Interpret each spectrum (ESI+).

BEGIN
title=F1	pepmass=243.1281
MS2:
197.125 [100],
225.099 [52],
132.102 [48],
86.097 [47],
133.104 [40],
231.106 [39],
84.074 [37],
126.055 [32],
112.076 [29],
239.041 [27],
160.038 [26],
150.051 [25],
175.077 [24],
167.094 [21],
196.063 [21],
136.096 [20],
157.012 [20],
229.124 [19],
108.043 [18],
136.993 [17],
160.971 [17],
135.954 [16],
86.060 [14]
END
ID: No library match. Formula: undetermined. By mass alone: 112.076 C6H10NO+, 86.060 C4H8NO+. Observed at 64 s.

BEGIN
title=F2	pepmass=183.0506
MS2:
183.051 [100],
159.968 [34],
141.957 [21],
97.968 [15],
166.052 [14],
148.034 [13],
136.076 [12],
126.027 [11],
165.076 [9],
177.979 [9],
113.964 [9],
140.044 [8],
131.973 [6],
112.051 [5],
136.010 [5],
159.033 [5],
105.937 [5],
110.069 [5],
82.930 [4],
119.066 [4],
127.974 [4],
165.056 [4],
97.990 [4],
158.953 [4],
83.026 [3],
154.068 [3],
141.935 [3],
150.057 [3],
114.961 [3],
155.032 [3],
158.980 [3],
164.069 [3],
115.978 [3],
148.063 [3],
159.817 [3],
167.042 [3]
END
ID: Tentative composition C6H7N4O3+. This scan alone may not settle the call. Observed at 36 s.

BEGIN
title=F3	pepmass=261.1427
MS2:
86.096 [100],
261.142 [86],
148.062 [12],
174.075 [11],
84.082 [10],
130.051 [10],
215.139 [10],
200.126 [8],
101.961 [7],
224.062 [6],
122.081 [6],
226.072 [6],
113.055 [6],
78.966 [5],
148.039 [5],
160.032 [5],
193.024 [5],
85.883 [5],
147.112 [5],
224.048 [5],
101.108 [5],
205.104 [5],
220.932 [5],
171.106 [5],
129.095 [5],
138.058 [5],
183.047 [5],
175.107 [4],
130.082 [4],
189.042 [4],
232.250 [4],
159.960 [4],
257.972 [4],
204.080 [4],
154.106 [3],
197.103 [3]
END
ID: Ion C11H21N2O5+, likely [M+H]+ of C11H20N2O5; structure open. Likely class: Carboxylic acids and derivatives. This scan alone may not settle the call. Observed at 38 s.
Peak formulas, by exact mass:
- 86.096 C5H12N+
- 122.081 C4H12NO3+
- 147.112 C6H15N2O2+
- 148.039 C8H6NO2+
- 148.062 C8H8N2O+•
- 174.075 C7H12NO4+
- 175.107 C7H15N2O3+
- 261.142 C11H21N2O5+ precursor

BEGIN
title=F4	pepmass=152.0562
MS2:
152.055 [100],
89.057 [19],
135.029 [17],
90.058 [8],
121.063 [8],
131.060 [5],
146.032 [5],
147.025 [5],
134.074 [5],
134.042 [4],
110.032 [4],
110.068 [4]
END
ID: Ion formula C5H6N5O+; adduct and structure open. Observed at 33 s.

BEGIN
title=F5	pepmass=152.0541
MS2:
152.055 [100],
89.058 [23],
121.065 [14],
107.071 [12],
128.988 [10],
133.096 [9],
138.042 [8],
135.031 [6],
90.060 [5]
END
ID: Tentative composition C4H10NO5+. This scan alone may not settle the call. Observed at 37 s.

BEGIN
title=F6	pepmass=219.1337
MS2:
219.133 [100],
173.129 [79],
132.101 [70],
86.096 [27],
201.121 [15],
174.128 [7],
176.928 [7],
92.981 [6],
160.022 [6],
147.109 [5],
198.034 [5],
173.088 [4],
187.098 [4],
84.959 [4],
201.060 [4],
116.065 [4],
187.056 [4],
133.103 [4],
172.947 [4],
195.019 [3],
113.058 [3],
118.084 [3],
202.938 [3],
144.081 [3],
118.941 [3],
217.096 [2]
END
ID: Ion C9H19N2O4+, likely [M+H]+ of C9H18N2O4; structure open. This scan alone may not settle the call. Observed at 50 s.
Peak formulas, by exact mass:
- 86.096 C5H12N+
- 132.101 C6H14NO2+
- 219.133 C9H19N2O4+ precursor
Possible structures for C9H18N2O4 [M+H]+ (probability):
- Serylleucine, CC(C)CC(NC(=O)C(N)CO)C(=O)O (0.18)
- CC(C)CC(NC(=O)C(O)CN)C(=O)O (0.04)
- other (0.78)

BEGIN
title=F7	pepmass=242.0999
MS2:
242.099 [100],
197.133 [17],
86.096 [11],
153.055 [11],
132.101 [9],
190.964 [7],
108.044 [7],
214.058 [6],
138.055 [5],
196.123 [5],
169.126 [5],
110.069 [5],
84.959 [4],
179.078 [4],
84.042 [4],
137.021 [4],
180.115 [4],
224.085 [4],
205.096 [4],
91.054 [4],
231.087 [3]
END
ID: Ion formula C9H17NNaO5+; adduct and structure open. This ion alone may not settle the call. Observed at 60 s.

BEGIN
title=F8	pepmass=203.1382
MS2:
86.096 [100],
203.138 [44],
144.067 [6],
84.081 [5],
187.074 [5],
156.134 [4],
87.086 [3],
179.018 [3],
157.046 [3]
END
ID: Ion C9H19N2O3+, likely [M+H]+ of C9H18N2O3; structure open. Observed at 38 s.
Peak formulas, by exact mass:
- 84.081 C5H10N+
- 86.096 C5H12N+
- 203.138 C9H19N2O3+ precursor
Possible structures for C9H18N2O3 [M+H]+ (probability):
- Leu-ala, CC(C)CC(N)C(=O)NC(C)C(=O)O (0.14)
- Ala-Ile, CCC(C)C(NC(=O)C(C)N)C(=O)O (0.05)
- Ala-Leu, CC(C)CC(NC(=O)C(C)N)C(=O)O (0.03)
- other (0.78)

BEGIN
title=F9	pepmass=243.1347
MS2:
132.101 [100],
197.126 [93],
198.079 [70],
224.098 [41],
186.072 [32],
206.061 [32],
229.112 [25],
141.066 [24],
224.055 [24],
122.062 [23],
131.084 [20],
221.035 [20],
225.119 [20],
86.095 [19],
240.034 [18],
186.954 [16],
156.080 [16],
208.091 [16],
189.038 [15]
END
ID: Tentative composition C11H19N2O4+. This scan alone may not settle the call. Observed at 62 s.

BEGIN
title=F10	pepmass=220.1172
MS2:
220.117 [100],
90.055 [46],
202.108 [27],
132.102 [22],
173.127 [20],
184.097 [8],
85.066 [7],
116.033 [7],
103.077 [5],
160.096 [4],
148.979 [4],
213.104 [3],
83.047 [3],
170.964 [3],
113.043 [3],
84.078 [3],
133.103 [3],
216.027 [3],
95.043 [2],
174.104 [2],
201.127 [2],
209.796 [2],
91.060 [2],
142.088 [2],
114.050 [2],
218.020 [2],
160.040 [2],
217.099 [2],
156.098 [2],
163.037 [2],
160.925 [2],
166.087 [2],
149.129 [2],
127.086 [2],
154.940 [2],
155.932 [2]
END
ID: Ion C9H18NO5+, likely [M+H]+ of C9H17NO5; structure open. Observed at 61 s.

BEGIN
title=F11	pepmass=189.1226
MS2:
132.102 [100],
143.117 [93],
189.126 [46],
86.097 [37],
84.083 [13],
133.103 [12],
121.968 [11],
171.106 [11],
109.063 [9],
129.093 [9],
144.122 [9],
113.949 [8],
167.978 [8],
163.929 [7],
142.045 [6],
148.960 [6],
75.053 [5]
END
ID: Ion C8H17N2O3+, likely [M+H]+ of C8H16N2O3; structure open. This scan alone may not settle the call. Observed at 54 s.
Peak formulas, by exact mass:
- 86.097 C5H12N+
- 132.102 C6H14NO2+
- 143.117 C7H15N2O+
Possible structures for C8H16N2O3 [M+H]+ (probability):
- Gly-Ile, CCC(C)C(NC(=O)CN)C(=O)O (0.15)
- other (0.85)

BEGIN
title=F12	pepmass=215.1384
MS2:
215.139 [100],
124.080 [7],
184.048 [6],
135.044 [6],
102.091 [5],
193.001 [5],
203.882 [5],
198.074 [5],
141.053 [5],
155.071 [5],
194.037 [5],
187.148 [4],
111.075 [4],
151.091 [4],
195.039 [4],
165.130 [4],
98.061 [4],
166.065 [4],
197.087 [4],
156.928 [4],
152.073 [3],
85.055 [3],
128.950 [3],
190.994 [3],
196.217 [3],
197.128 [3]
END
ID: Ion formula C10H19N2O3+; adduct and structure open. This scan alone may not settle the call. Observed at 35 s.

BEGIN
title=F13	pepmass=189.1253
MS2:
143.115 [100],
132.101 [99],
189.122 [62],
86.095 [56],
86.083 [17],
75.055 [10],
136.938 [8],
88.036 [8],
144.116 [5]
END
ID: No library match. Formula: undetermined. Observed at 64 s.

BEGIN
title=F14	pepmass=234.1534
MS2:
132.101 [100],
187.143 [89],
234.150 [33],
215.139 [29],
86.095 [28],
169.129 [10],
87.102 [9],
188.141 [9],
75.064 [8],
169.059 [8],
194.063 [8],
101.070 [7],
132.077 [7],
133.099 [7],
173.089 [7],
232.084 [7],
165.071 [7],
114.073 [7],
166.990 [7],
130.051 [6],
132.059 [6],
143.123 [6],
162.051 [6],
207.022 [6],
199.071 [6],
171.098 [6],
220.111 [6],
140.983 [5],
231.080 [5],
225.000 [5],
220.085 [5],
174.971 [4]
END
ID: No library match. Formula: undetermined. By mass alone: 101.070 C4H9N2O+. Observed at 58 s.

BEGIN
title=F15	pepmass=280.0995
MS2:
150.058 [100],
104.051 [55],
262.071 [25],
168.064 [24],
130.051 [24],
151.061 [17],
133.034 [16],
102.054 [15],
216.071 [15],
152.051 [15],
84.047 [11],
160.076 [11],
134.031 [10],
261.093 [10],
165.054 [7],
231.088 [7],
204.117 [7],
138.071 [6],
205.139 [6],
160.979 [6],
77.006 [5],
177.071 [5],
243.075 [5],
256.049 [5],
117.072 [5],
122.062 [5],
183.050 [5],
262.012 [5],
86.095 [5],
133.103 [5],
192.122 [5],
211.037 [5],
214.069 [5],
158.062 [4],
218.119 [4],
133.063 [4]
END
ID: Tentative composition C14H18NO3S+. Observed at 42 s.

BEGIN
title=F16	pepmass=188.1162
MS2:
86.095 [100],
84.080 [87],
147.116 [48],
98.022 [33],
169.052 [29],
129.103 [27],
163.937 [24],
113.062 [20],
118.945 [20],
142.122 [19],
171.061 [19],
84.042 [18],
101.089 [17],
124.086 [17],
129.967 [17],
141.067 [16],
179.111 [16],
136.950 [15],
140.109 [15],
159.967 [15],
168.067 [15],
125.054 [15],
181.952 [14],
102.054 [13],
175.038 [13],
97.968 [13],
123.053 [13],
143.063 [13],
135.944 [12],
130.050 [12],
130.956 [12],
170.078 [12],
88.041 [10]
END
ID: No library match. Formula: undetermined. By mass alone: 142.122 C8H16NO+, 124.086 C6H10N3+, 86.095 C5H12N+, 84.080 C5H10N+. Observed at 39 s.

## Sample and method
Sample origin: Homo sapiens
Mass spectrometer: maXis impact HD
Preparation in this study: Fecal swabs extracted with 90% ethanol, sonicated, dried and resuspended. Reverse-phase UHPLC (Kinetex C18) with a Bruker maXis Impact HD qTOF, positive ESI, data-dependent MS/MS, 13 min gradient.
Extract: 90% ethanol-water
Material: stool (fecal swab)
Method: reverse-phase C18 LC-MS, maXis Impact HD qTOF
Project: American Gut Phase 1 - Metabolomics
Repository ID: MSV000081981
